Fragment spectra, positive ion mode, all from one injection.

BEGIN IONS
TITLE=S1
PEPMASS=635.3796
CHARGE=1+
81.070 94 C6H9+
83.086 89 C6H11+
89.060 80
93.070 102 C7H9+
95.050 79 C6H7O+
95.086 96 C7H11+
97.102 98 C7H13+
107.086 125 C8H11+
109.065 79 C7H9O+
121.101 81 C9H13+
123.080 116
125.096 226
135.080 75 C9H11O+
151.075 92 C9H11O2+
189.112 153 C9H17O4+
213.112 105 C11H17O4+
227.127 253 C12H19O4+
245.137 86
251.125 94
309.165 89
419.240 92
635.379 999 C35H55O10+ (precursor)
END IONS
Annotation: Ion formula probably C35H55O10+. This scan alone may not settle the call. (p = 0.66). Retention 4.2 min.

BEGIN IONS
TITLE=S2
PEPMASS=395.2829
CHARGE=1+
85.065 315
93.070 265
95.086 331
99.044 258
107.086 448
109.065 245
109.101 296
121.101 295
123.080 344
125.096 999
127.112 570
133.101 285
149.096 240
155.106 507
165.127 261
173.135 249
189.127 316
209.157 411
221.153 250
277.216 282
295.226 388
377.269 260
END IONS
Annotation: Low-mass fragments fit 165.127 C11H17O+, 155.106 C9H15O2+, 149.096 C10H13O+, 133.101 C10H13+, 127.112 C8H15O+, 121.101 C9H13+, 109.101 C8H13+, 109.065 C7H9O+, 107.086 C8H11+, 99.044 C5H7O2+, 95.086 C7H11+, 93.070 C7H9+, 85.065 C5H9O+. No confident formula. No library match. Retention 4.2 min.

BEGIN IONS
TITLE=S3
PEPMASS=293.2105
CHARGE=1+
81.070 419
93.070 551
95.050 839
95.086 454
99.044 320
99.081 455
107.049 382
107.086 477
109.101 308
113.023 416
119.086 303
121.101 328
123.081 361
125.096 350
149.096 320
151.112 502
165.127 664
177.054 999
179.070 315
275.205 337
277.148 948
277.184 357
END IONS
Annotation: Low-mass fragments fit 165.127 C11H17O+, 151.112 C10H15O+, 149.096 C10H13O+, 121.101 C9H13+, 119.086 C9H11+, 113.023 C5H5O3+, 109.101 C8H13+, 107.086 C8H11+, 107.049 C7H7O+, 99.081 C6H11O+, 99.044 C5H7O2+, 95.086 C7H11+, 95.050 C6H7O+, 93.070 C7H9+, 81.070 C6H9+. No confident formula. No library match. Retention 4.2 min.

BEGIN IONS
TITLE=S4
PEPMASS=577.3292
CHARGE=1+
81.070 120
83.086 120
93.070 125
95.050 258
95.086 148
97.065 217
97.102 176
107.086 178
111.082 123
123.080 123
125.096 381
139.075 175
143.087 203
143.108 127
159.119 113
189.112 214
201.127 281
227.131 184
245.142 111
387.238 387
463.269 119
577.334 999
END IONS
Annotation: Low-mass fragments fit 107.086 C8H11+, 97.102 C7H13+, 97.065 C6H9O+, 95.086 C7H11+, 95.050 C6H7O+, 93.070 C7H9+, 83.086 C6H11+, 81.070 C6H9+. No confident formula. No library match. Retention 4.2 min.

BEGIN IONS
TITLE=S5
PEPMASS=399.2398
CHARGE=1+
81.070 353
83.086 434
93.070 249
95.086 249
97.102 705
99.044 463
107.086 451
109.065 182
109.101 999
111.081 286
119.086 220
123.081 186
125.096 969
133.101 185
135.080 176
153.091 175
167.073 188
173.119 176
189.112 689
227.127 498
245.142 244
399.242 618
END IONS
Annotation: Low-mass fragments fit 135.080 C9H11O+, 133.101 C10H13+, 119.086 C9H11+, 111.081 C7H11O+, 109.101 C8H13+, 109.065 C7H9O+, 107.086 C8H11+, 99.044 C5H7O2+, 97.102 C7H13+, 95.086 C7H11+, 93.070 C7H9+, 83.086 C6H11+, 81.070 C6H9+. No confident formula. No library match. Retention 4.2 min.

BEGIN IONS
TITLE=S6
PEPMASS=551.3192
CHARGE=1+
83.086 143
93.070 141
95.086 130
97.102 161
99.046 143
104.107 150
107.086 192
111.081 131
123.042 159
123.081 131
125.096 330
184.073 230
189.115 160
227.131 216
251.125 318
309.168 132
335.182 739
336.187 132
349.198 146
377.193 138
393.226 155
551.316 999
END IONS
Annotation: Low-mass fragments fit 111.081 C7H11O+, 107.086 C8H11+, 104.107 C5H14NO+, 97.102 C7H13+, 95.086 C7H11+, 93.070 C7H9+, 83.086 C6H11+. No confident formula. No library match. Retention 4.3 min.

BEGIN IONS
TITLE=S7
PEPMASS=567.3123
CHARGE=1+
93.071 117
95.086 154 C7H11+
97.065 116 C6H9O+
99.045 154 C5H7O2+
107.086 167 C8H11+
109.065 143 C7H9O+
121.103 116
123.044 169 C7H7O2+
123.081 138
125.096 230
149.098 124
165.090 120 C10H13O2+
167.069 132
177.055 155 C10H9O3+
184.073 178 C9H12O4+•
219.101 127 C13H15O3+
227.127 111 C12H19O4+
251.125 999 C12H20NaO4+
252.128 156
265.141 145 C13H22NaO4+
293.136 162 C14H22NaO5+
567.320 401 C28H48NaO10+ (precursor)
END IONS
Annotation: Ion formula probably C28H48NaO10+. This spectrum alone may not be enough to confirm it. (p = 0.60). Retention 4.3 min.

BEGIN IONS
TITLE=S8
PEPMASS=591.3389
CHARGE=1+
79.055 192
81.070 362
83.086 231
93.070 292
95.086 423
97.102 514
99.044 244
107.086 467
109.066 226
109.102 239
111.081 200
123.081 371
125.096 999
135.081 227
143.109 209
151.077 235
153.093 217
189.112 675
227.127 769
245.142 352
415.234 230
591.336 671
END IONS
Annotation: Low-mass fragments fit 135.081 C9H11O+, 111.081 C7H11O+, 109.102 C8H13+, 107.086 C8H11+, 99.044 C5H7O2+, 97.102 C7H13+, 95.086 C7H11+, 93.070 C7H9+, 83.086 C6H11+, 81.070 C6H9+, 79.055 C6H7+. No confident formula. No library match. Retention 4.4 min.

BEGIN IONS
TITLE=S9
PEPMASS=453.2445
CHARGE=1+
79.055 120 C6H7+
81.070 192 C6H9+
83.086 139 C6H11+
93.070 207 C7H9+
95.086 262 C7H11+
97.102 264 C7H13+
99.044 132 C5H7O2+
107.086 252 C8H11+
109.065 130 C7H9O+
109.103 183
111.081 120 C7H11O+
119.087 155
121.101 146 C9H13+
125.096 413
135.117 342 C10H15+
145.101 205 C11H13+
163.112 531 C11H15O+
181.122 133 C11H17O2+
189.115 185
209.115 237 C10H18NaO3+
227.127 999 C12H19O4+
228.131 157
END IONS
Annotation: Ion formula probably C22H38NaO8+. Another ion of the same compound would help confirm this. (p = 0.89). Retention 4.4 min.

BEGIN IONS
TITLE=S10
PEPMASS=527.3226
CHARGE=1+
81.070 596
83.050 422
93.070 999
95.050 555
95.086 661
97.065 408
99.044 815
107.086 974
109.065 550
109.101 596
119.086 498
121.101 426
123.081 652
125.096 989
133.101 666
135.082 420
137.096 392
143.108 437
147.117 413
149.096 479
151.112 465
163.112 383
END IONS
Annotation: Low-mass fragments fit 163.112 C11H15O+, 151.112 C10H15O+, 149.096 C10H13O+, 147.117 C11H15+, 137.096 C9H13O+, 133.101 C10H13+, 121.101 C9H13+, 119.086 C9H11+, 109.101 C8H13+, 109.065 C7H9O+, 107.086 C8H11+, 99.044 C5H7O2+, 97.065 C6H9O+, 95.086 C7H11+, 95.050 C6H7O+, 93.070 C7H9+, 83.050 C5H7O+, 81.070 C6H9+. Tentative formulas, best first: C28H47O9+ (91% of fragment height). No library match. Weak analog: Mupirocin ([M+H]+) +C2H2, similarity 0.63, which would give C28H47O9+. Retention 4.4 min.

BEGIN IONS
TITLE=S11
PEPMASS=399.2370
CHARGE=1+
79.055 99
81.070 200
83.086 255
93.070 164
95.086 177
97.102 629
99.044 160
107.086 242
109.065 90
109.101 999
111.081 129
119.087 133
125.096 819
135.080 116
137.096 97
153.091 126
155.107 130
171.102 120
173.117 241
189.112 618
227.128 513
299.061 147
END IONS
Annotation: Tentative formulas, best first: C21H35O7+ (93% of fragment height). Top candidate: [M+H]+ of C21H34O7. If C21H35O7+: peaks explained: 227.128 C12H19O4+, 189.112 C9H17O4+, 173.117 C9H17O3+, 171.102 C9H15O3+, 155.107 C9H15O2+, 153.091 C9H13O2+, 137.096 C9H13O+, 135.080 C9H11O+, 111.081 C7H11O+, 109.101 C8H13+, 109.065 C7H9O+, 107.086 C8H11+, 99.044 C5H7O2+, 97.102 C7H13+, 95.086 C7H11+, 93.070 C7H9+, 83.086 C6H11+, 81.070 C6H9+, 79.055 C6H7+. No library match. Retention 4.4 min.

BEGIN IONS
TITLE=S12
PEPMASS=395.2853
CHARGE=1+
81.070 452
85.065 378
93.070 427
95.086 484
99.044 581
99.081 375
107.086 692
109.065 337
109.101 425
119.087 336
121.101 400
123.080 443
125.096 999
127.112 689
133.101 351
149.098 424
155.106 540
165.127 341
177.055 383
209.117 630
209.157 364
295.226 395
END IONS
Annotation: Low-mass fragments fit 165.127 C11H17O+, 155.106 C9H15O2+, 133.101 C10H13+, 127.112 C8H15O+, 121.101 C9H13+, 109.101 C8H13+, 109.065 C7H9O+, 107.086 C8H11+, 99.081 C6H11O+, 99.044 C5H7O2+, 95.086 C7H11+, 93.070 C7H9+, 85.065 C5H9O+, 81.070 C6H9+. No confident formula. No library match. Retention 4.4 min.

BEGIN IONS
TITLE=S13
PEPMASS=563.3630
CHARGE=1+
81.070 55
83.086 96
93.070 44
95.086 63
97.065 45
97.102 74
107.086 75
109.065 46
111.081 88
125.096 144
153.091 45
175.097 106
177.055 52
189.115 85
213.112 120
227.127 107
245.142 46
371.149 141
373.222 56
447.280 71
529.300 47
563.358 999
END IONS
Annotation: Low-mass fragments fit 111.081 C7H11O+, 109.065 C7H9O+, 107.086 C8H11+, 97.102 C7H13+, 97.065 C6H9O+, 95.086 C7H11+, 93.070 C7H9+, 83.086 C6H11+, 81.070 C6H9+. No confident formula. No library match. Retention 4.4 min.

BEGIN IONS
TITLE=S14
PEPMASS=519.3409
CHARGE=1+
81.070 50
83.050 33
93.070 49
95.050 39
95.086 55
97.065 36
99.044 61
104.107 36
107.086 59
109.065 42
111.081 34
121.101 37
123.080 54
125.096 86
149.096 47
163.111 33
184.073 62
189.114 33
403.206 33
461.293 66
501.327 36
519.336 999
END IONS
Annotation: Low-mass fragments fit 163.111 C11H15O+, 149.096 C10H13O+, 121.101 C9H13+, 111.081 C7H11O+, 109.065 C7H9O+, 107.086 C8H11+, 104.107 C5H14NO+, 99.044 C5H7O2+, 97.065 C6H9O+, 95.086 C7H11+, 95.050 C6H7O+, 93.070 C7H9+, 83.050 C5H7O+, 81.070 C6H9+. No confident formula. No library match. Retention 4.4 min.

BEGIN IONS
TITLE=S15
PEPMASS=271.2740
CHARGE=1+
240.232 999 C15H30NO+ loss of CH5N
241.235 205
254.247 131 C16H32NO+ loss of NH3
271.274 358 C16H35N2O+ (precursor)
END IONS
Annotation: [M+H]+ of C16H34N2O; a weak lead is N-[3-(methylamino)propyl]dodecanamide, CCCCCCCCCCCC(=O)NCCCNC or something close to it. (p = 0.66). Retention 4.5 min.
Possible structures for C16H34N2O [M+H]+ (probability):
- N-[3-(methylamino)propyl]dodecanamide, CCCCCCCCCCCC(=O)NCCCNC (0.66)
- not listed (0.34)

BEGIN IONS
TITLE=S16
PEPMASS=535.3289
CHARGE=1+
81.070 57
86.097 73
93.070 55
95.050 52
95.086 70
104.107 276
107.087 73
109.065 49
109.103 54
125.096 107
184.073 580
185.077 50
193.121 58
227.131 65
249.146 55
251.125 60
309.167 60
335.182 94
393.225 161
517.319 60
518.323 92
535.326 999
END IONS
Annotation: Precursor loses H2O to 517.319. Low-mass fragments fit 109.065 C7H9O+, 104.107 C5H14NO+, 95.086 C7H11+, 95.050 C6H7O+, 93.070 C7H9+, 86.097 C5H12N+, 81.070 C6H9+. No confident formula. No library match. Retention 4.5 min.

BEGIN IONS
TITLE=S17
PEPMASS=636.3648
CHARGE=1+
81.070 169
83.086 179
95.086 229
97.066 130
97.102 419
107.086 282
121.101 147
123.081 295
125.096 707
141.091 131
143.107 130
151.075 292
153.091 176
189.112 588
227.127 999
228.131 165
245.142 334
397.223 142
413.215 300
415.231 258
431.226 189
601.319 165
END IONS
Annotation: Low-mass fragments fit 153.091 C9H13O2+, 143.107 C8H15O2+, 141.091 C8H13O2+, 121.101 C9H13+, 107.086 C8H11+, 97.102 C7H13+, 95.086 C7H11+, 83.086 C6H11+, 81.070 C6H9+. No confident formula. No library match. Retention 4.5 min.

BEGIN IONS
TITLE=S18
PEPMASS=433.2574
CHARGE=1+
81.070 53 C6H9+
93.071 43
95.086 53 C7H11+
97.102 60 C7H13+
99.044 44 C5H7O2+
107.086 68 C8H11+
109.066 40
109.101 50 C8H13+
119.087 33
121.103 34
123.080 38
125.098 127
149.098 33
153.093 34
189.114 73
227.127 124 C12H19O4+
245.142 79
291.161 35
335.183 33 C17H28NaO5+ loss of C6H10O
355.246 48
399.245 48
433.257 999 C23H38NaO6+ (precursor)
END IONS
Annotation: Ion formula probably C23H38NaO6+. Another ion of the same compound would help confirm this. (p = 0.52). Retention 4.5 min.

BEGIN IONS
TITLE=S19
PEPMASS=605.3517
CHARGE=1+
81.070 324 C6H9+
83.086 383 C6H11+
93.070 256 C7H9+
95.086 361 C7H11+
97.102 512 C7H13+
107.086 417 C8H11+
109.101 266 C8H13+
111.081 239 C7H11O+
123.081 273
125.096 999
133.101 268 C10H13+
139.077 207
143.107 212 C8H15O2+
151.112 235 C10H15O+
153.093 223
175.099 255
189.112 824 C9H17O4+
213.115 313
227.127 972 C12H19O4+
245.142 350
401.216 247 C20H33O8+
415.232 645 C21H35O8+ loss of C9H18O4
END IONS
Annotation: C30H53O12+; most likely C30H52O12 as [M+H]+. No structure assigned. (p = 0.81). Retention 4.5 min.

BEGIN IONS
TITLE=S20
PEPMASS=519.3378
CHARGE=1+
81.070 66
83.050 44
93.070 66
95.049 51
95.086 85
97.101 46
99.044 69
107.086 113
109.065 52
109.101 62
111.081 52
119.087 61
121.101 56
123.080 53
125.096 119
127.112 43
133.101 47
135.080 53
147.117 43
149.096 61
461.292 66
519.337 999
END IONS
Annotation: Low-mass fragments fit 149.096 C10H13O+, 147.117 C11H15+, 135.080 C9H11O+, 133.101 C10H13+, 127.112 C8H15O+, 121.101 C9H13+, 111.081 C7H11O+, 109.101 C8H13+, 109.065 C7H9O+, 107.086 C8H11+, 99.044 C5H7O2+, 97.101 C7H13+, 95.086 C7H11+, 95.049 C6H7O+, 93.070 C7H9+, 83.050 C5H7O+, 81.070 C6H9+. Tentative formulas, best first: C24H47N4O8+ (90% of fragment height). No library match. Retention 4.5 min.

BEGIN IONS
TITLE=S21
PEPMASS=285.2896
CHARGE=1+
240.232 999 C15H30NO+ loss of C2H7N
241.235 195
285.289 593 C17H37N2O+ (precursor)
END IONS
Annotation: [M+H]+ of C17H36N2O; probably N-[3-(Dimethylamino)propyl]dodecanamide, CCCCCCCCCCCC(=O)NCCCN(C)C or a near isomer. (p = 0.90). Retention 4.5 min.
Possible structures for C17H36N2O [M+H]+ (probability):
- N-[3-(Dimethylamino)propyl]dodecanamide, CCCCCCCCCCCC(=O)NCCCN(C)C (0.90)
- not listed (0.10)

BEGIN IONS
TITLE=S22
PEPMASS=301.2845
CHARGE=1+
240.232 999 C15H30NO+ loss of C2H7NO
241.235 202
301.284 116 C17H37N2O2+ (precursor)
END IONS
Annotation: [M+H]+ of C17H36N2O2; probably lauramidopropyl dimethylamine oxide, CCCCCCCCCCCC(=O)NCCC[N+](C)(C)[O-] or a near isomer. (p = 0.76). Retention 4.5 min.
Possible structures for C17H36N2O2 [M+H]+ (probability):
- lauramidopropyl dimethylamine oxide, CCCCCCCCCCCC(=O)NCCC[N+](C)(C)[O-] (0.76)
- not listed (0.24)

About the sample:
Listed for the study as a whole: Homo sapiens, environmental samples
Acquired on: Orbitrap (Q-Exactive)
Study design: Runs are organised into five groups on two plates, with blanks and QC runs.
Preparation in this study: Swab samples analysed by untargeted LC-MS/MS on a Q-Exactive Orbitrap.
Material: swab
Accession: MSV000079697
